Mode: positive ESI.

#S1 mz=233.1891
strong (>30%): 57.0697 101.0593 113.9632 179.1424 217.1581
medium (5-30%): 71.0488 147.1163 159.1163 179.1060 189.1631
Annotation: Ion formula probably C16H25O+. Estimated probability 0.88. Elutes at 1499 s.
Annotated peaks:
  57.0697 C4H9+
  71.0488 C4H7O+
  147.1163 C11H15+
  159.1163 C12H15+
  179.1424 C12H19O+
  189.1631 C14H21+
  217.1581 C15H21O+

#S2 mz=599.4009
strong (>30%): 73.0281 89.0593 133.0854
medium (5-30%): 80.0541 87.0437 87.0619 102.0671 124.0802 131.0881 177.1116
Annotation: By mass alone: 133.0854 C6H13O3+, 89.0593 C4H9O2+, 87.0437 C4H7O2+, 73.0281 C3H5O2+. Elutes at 1499 s.

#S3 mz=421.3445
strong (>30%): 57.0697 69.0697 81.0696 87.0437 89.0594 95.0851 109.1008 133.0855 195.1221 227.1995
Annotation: By mass alone: 133.0855 C6H13O3+, 109.1008 C8H13+, 95.0851 C7H11+, 89.0594 C4H9O2+, 87.0437 C4H7O2+, 81.0696 C6H9+, 69.0697 C5H9+, 57.0697 C4H9+. Elutes at 1496 s.

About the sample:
Sample origin: Archangium primigenium
Acquired on: Orbitrap Fusion
This injection: method: Orbitrap Fusion
Study: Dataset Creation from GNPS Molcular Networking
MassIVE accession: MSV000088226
